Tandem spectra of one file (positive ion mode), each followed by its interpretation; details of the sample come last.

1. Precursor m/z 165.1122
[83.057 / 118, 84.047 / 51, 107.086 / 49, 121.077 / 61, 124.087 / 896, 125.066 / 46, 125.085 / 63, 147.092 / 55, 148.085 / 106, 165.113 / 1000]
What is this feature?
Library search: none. No confident formula. Losses from the precursor: NH3 to 148.085. Retention time: 9.6 min.

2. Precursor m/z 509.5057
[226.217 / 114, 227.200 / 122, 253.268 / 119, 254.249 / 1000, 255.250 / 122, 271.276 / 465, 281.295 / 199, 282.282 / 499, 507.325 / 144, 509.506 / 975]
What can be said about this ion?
Ion formula probably C32H65N2O2+. A better scan would help confirm this. Retention time: 9.7 min.

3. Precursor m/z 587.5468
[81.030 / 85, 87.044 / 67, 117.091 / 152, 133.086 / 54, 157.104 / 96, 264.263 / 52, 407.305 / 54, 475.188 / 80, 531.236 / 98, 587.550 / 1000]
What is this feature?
Ion formula probably C36H72N2NaO2+. This ion alone may not settle the call. Retention time: 9.0 min.

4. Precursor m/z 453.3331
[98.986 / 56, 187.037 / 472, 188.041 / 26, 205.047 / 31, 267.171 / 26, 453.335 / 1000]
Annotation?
Ion formula probably C30H45O3+. A better scan would help confirm this. Retention time: 9.1 min.

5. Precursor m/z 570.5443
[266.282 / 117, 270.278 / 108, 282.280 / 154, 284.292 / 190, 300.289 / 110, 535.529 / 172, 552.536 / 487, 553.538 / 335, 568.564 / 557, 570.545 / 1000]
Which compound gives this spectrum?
Ion formula probably C35H72NO4+. Retention time: 9.6 min.

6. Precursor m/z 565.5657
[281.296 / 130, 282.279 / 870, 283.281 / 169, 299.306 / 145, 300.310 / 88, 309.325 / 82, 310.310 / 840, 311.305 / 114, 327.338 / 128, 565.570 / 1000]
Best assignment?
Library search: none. Tentative formulas, best first: C36H73N2O2+ (61% of fragment height). Top candidate: [M+H]+ of C36H72N2O2. If C36H73N2O2+: fragment formulas: 327.338 C20H43N2O+, 311.305 C19H39N2O+, 310.310 C20H40NO+, 309.325 C20H41N2+, 299.306 C18H39N2O+, 282.279 C18H36NO+, 281.296 C18H37N2+. Retention time: 8.9 min.

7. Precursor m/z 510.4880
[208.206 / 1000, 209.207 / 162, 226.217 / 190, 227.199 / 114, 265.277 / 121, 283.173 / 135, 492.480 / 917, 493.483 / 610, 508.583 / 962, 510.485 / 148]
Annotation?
Likely formula C32H63NO3 ([M+H]+, ion C32H64NO3+). Retention time: 9.3 min.

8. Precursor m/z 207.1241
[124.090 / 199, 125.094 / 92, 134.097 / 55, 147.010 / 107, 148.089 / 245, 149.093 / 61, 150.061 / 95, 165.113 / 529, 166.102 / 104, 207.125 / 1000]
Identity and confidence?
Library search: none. No confident formula. Losses from the precursor: C2H2O to 165.113. Small ions: 134.097 C9H12N+. Retention time: 9.3 min.

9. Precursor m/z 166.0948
[83.063 / 47, 99.053 / 47, 108.054 / 109 (C5H6N3+ (C3H6O lost)), 124.087 / 1000 (C6H10N3+ (C2H2O lost)), 125.070 / 43, 125.081 / 43, 137.092 / 47, 148.093 / 93, 149.070 / 51 (C8H9N2O+ (NH3 lost)), 166.099 / 961 (precursor)]
Annotation?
Likely formula C8H11N3O ([M+H]+, ion C8H12N3O+). (p = 0.86). Retention time: 10.0 min.
Possible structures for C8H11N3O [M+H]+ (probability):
  CC(=O)Nc1ccc(C)c(N)n1 (in silico) (0.08)
  CC(=O)Nc1cc(C)cc(N)n1 (in silico) (0.04)
  CC(=O)Nc1nc(N)ccc1C (in silico) (0.03)
  none of these (0.85)

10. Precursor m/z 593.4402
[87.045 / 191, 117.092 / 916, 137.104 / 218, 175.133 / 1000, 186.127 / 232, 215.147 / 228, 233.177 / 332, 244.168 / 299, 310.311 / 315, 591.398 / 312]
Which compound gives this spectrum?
Ion formula probably C30H61N2O9+. A better scan would help confirm this. Retention time: 9.2 min.

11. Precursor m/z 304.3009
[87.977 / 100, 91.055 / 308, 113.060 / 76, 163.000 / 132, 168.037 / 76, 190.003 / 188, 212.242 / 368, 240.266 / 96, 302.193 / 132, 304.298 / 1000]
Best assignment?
Ion formula probably C21H38N+. A better scan would help confirm this. Retention time: 10.0 min.

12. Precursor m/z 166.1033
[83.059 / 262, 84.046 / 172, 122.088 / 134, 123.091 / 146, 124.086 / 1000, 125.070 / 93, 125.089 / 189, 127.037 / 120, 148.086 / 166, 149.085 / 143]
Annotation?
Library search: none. No confident formula. Retention time: 9.5 min.

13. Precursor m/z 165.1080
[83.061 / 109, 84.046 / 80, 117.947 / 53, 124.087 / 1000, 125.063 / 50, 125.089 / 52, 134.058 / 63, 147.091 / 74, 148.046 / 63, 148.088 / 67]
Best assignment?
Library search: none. No confident formula. Retention time: 9.4 min.

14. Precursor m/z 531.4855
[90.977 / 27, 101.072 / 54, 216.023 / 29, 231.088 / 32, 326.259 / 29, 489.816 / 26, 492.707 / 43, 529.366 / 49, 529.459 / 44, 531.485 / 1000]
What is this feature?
Ion formula probably C32H64N2NaO2+. This ion alone may not settle the call. Retention time: 9.7 min.

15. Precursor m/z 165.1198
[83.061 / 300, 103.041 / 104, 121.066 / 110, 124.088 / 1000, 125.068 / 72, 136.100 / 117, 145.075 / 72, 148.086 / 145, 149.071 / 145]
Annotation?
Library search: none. No confident formula. Retention time: 9.3 min.

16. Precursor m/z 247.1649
[80.954 / 46, 124.087 / 1000 (C6H10N3+), 125.092 / 106, 148.090 / 111, 187.001 / 47, 188.103 / 47, 204.064 / 47, 247.164 / 117 (precursor)]
Which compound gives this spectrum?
Ion formula probably C12H19N6+. A better scan would help confirm this. (p = 0.76). Retention time: 9.8 min.

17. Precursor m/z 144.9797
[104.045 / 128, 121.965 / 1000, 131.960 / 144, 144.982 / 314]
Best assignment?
Likely inorganic or metal-containing ion. (p = 0.80). Retention time: 9.3 min.

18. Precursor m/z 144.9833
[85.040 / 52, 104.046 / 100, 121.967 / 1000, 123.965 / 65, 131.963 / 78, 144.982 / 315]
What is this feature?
Ion formula probably C5H2N2NaS+. A better scan would help confirm this. Some main peaks are unassigned, so the spectrum may be mixed. Retention time: 9.3 min.

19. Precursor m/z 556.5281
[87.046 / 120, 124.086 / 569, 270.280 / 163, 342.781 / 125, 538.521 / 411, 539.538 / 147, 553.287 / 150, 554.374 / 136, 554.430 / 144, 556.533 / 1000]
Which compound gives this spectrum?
Composition C34H70NO4+; not identified further. A better scan would help confirm this. Some main peaks are unassigned, so the spectrum may be mixed. Retention time: 9.3 min.

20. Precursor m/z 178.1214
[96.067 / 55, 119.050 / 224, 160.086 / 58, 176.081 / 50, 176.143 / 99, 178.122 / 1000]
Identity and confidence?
Composition C11H16NO+; not identified further. A better scan would help confirm this. Retention time: 9.7 min.

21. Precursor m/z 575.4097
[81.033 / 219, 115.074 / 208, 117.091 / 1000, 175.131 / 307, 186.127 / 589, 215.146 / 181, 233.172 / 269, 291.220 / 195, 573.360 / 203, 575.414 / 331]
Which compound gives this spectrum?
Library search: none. No confident formula. Small ions: 117.091 C6H13O2+. Retention time: 9.0 min.

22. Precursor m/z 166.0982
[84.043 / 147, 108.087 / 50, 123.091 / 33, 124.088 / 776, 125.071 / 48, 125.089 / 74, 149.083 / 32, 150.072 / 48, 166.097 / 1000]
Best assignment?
Ion formula probably C8H12N3O+. A better scan would help confirm this. Retention time: 9.4 min.

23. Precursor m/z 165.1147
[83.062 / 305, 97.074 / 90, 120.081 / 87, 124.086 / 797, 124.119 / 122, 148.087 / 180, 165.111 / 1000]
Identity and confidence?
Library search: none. No confident formula. Losses from the precursor: NH3 to 148.087. Small ions: 124.086 C6H10N3+, 120.081 C8H10N+. Retention time: 10.1 min.

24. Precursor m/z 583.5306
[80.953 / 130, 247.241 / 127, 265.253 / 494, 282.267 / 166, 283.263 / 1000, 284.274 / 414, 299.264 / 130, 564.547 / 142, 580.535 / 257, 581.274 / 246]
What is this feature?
Composition C36H71O5+; not identified further. Retention time: 9.5 min.

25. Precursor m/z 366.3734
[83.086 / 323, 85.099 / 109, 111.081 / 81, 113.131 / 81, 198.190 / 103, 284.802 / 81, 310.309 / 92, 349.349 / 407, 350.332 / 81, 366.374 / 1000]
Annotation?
Ion formula probably C24H48NO+. Retention time: 8.9 min.

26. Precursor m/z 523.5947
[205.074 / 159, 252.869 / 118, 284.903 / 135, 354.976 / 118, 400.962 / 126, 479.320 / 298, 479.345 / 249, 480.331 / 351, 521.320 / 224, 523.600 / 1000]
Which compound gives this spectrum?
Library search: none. No confident formula. Retention time: 10.1 min.

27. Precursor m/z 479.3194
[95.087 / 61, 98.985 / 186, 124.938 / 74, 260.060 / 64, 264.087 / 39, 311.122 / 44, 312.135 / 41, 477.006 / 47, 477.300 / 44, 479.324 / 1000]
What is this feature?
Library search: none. No confident formula. Retention time: 9.8 min.

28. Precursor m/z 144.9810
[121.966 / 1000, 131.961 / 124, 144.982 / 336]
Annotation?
Likely inorganic or metal-containing ion. (p = 0.80). Retention time: 9.9 min.

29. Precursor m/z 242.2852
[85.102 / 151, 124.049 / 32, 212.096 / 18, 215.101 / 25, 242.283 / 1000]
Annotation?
Ion formula probably C16H36N+. Retention time: 9.1 min.

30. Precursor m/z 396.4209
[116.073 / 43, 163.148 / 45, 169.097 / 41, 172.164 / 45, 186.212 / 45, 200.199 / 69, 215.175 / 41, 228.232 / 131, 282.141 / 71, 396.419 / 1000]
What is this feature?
Ion formula probably C26H54NO+. A better scan would help confirm this. Retention time: 9.4 min.

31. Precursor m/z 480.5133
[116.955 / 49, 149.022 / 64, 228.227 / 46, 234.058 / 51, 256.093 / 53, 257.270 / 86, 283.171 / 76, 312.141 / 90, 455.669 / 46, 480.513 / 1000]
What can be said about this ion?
Ion formula probably C32H66NO+. A better scan would help confirm this. Retention time: 9.5 min.

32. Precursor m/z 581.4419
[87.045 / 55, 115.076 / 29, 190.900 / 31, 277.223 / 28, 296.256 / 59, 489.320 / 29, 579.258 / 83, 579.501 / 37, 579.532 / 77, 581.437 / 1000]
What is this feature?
Ion formula probably C32H62NaO7+. This ion alone may not settle the call. Retention time: 9.2 min.

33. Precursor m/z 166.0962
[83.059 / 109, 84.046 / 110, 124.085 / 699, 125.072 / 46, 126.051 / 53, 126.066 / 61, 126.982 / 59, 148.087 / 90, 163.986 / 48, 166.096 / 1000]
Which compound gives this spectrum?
Ion formula probably C8H12N3O+. A better scan would help confirm this. Retention time: 9.0 min.

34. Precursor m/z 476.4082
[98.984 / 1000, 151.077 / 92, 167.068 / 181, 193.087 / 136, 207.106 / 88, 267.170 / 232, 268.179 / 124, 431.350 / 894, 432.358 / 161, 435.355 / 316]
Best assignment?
Ion formula probably C30H54NO3+. A better scan would help confirm this. Some main peaks are unassigned, so the spectrum may be mixed. Retention time: 9.1 min.

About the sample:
Organism or sample type: Homo sapiens
Mass spectrometer: maXis impact HD
Method: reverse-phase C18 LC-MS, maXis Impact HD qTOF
Material: stool (fecal swab)
Extract: 90% ethanol-water
Title: American Gut Phase 1 - Metabolomics
Tags: human, stool, fecal, metabolome
Accession: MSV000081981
